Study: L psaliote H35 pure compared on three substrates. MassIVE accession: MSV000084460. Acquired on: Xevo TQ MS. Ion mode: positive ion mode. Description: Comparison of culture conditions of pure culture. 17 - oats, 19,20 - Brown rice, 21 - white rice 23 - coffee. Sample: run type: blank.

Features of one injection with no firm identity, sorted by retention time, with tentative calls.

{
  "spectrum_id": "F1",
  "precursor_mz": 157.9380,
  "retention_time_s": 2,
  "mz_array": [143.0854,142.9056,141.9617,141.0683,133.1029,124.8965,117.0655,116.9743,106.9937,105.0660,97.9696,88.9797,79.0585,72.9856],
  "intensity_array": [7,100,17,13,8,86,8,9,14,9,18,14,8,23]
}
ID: Likely inorganic or metal-containing ion. A better scan would help confirm this. Estimated probability 0.78.

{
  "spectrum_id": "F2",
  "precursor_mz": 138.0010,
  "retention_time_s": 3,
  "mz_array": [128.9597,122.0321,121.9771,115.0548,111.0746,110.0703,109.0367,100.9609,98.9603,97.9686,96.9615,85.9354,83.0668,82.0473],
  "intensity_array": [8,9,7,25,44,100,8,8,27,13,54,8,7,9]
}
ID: Likely inorganic or metal-containing ion. A better scan would help confirm this. Estimated probability 0.78.

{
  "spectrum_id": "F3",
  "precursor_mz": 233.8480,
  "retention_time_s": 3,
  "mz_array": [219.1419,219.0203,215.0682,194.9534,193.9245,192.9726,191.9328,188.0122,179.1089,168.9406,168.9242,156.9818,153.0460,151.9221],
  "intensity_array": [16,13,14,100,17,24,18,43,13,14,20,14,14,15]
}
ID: Likely inorganic or metal-containing ion. Estimated probability 0.65.

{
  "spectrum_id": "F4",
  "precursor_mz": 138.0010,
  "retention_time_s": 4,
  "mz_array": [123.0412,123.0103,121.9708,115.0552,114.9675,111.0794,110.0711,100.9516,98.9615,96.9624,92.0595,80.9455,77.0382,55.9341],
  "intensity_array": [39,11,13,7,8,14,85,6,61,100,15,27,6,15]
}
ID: Likely inorganic or metal-containing ion. Estimated probability 0.80.

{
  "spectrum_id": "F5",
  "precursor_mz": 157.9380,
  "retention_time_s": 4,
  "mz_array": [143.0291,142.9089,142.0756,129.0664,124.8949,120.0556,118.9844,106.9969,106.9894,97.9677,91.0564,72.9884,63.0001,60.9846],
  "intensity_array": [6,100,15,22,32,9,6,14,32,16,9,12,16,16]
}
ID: Likely inorganic or metal-containing ion. A better scan would help confirm this. Estimated probability 0.78.

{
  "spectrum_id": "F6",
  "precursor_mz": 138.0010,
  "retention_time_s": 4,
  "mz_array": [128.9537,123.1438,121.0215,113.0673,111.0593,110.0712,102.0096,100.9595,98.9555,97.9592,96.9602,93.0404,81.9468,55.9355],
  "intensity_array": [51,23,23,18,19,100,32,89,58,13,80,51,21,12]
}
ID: Likely inorganic or metal-containing ion. A better scan would help confirm this. Estimated probability 0.78.

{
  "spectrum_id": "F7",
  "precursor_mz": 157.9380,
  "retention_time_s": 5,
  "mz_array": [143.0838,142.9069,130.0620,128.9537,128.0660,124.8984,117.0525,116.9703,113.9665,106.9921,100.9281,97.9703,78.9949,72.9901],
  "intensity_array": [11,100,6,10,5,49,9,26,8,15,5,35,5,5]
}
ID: Likely inorganic or metal-containing ion. Estimated probability 0.80.

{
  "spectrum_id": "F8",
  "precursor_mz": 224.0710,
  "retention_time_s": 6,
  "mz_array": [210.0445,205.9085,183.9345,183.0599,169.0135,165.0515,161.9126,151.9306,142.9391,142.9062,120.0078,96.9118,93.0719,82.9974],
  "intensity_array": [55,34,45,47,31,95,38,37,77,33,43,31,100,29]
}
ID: Likely inorganic or metal-containing ion. A better scan would help confirm this. Estimated probability 0.73.

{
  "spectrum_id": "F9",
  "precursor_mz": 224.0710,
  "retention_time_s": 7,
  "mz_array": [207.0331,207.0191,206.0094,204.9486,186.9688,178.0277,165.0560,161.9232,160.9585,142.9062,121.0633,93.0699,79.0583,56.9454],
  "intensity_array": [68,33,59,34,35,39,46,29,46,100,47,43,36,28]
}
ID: Likely inorganic or metal-containing ion. A better scan would help confirm this. Estimated probability 0.73.

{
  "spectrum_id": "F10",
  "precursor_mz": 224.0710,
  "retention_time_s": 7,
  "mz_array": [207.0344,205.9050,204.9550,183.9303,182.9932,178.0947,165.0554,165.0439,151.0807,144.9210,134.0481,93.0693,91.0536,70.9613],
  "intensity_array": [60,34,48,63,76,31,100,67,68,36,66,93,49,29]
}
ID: Likely inorganic or metal-containing ion. A better scan would help confirm this. Estimated probability 0.73.

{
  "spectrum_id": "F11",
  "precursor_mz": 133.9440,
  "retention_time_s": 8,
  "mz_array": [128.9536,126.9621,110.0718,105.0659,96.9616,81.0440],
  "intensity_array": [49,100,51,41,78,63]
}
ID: Likely inorganic or metal-containing ion. A better scan would help confirm this. Estimated probability 0.78.

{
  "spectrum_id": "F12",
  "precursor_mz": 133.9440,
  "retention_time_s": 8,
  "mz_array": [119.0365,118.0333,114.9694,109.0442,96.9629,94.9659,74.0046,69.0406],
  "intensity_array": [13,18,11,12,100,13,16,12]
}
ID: Likely inorganic or metal-containing ion. A better scan would help confirm this. Estimated probability 0.71.

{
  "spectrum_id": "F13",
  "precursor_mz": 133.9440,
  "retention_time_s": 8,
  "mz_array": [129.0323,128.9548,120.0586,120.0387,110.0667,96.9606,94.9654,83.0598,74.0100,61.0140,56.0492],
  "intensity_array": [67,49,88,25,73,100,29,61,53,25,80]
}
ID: Likely inorganic or metal-containing ion. A better scan would help confirm this. Estimated probability 0.78.

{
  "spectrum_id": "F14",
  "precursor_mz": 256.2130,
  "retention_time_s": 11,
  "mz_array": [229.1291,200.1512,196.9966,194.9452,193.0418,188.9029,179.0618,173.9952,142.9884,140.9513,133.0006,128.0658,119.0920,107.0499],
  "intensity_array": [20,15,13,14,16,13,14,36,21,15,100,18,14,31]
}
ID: Precursor loses C4H8 to 200.1512. No formula scored well. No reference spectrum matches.

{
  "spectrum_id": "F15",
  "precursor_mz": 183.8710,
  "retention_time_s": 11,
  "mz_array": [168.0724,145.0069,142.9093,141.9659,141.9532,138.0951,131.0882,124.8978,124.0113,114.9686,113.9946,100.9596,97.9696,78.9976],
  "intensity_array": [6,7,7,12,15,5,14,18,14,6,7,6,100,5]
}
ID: Likely inorganic or metal-containing ion. A better scan would help confirm this. Estimated probability 0.78.

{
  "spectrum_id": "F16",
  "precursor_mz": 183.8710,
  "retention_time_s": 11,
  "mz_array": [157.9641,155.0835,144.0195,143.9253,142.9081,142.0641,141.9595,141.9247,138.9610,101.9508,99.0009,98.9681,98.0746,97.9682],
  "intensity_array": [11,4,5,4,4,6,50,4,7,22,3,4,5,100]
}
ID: Likely inorganic or metal-containing ion. Estimated probability 0.65.

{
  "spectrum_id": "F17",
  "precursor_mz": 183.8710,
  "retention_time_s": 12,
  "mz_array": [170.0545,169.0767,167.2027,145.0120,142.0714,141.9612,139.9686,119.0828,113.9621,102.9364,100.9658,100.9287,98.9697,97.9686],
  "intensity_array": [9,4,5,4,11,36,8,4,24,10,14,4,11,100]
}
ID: Likely inorganic or metal-containing ion. Estimated probability 0.65.

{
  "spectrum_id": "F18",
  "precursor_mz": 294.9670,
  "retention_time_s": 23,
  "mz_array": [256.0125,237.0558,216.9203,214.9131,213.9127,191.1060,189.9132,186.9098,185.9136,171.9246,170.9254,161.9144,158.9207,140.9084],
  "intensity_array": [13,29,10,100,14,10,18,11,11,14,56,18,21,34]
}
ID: Likely inorganic or metal-containing ion. Estimated probability 0.65.

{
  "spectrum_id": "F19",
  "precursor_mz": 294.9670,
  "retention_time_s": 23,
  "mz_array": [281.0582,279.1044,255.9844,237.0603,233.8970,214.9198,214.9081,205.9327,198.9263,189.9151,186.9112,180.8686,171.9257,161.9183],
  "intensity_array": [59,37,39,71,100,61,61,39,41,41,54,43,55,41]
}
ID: Likely inorganic or metal-containing ion. Estimated probability 0.65.

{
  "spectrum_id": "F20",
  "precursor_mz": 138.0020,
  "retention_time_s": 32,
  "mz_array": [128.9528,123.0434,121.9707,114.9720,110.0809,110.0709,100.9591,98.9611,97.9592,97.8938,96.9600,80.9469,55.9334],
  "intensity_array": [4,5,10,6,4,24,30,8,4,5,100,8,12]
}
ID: Likely inorganic or metal-containing ion. Estimated probability 0.80.

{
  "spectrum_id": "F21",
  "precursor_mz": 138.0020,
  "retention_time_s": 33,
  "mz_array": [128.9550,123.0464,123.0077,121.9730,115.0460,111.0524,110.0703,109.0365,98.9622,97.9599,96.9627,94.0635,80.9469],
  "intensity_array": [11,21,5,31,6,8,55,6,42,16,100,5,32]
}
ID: Likely inorganic or metal-containing ion. Estimated probability 0.80.

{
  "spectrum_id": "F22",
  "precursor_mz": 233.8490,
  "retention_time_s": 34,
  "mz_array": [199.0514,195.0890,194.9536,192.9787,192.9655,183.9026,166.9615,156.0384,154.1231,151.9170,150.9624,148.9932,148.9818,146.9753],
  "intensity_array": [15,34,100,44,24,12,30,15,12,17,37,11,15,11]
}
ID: Tentative composition C4BrCl2NNa+. Some main peaks are unassigned, so the spectrum may be mixed.

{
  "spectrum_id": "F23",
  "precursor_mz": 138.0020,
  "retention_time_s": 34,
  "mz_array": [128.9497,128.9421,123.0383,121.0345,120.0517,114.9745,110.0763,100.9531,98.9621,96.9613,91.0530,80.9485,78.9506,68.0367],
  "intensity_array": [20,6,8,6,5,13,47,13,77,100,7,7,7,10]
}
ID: Likely inorganic or metal-containing ion. Estimated probability 0.80.

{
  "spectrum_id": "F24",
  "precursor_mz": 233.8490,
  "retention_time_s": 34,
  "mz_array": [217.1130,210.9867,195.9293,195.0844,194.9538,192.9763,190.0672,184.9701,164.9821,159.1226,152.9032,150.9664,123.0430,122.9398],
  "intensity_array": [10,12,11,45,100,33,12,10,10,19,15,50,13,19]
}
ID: Tentative composition C4BrCl2NNa+. Some main peaks are unassigned, so the spectrum may be mixed.

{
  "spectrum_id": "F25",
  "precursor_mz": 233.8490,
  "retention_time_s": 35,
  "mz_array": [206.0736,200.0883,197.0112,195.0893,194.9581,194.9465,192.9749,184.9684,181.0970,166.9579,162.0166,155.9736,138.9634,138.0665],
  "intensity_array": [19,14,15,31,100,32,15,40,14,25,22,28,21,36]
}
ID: Tentative composition C4BrCl2NNa+. Some main peaks are unassigned, so the spectrum may be mixed.

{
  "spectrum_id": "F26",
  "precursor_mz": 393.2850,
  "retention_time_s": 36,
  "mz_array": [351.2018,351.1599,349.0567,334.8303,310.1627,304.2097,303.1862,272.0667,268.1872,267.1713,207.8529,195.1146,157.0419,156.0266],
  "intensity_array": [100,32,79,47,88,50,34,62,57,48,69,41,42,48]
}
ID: No formula scored well. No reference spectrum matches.

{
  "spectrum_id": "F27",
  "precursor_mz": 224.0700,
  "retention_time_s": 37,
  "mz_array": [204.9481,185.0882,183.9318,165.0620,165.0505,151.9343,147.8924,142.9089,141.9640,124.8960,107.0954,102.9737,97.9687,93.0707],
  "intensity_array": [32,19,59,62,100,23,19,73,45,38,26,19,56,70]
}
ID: Likely inorganic or metal-containing ion. A better scan would help confirm this. Estimated probability 0.78.

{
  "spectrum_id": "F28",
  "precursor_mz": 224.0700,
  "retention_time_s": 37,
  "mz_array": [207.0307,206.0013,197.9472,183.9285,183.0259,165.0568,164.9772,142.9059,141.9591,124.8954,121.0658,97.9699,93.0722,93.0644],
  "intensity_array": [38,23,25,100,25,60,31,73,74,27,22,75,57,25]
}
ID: Likely inorganic or metal-containing ion. A better scan would help confirm this. Estimated probability 0.78.

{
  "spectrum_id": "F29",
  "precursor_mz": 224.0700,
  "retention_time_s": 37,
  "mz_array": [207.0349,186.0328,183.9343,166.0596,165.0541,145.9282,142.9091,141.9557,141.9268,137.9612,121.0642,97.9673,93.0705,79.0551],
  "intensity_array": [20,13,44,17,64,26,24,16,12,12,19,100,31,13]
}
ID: Likely inorganic or metal-containing ion. A better scan would help confirm this. Estimated probability 0.78.
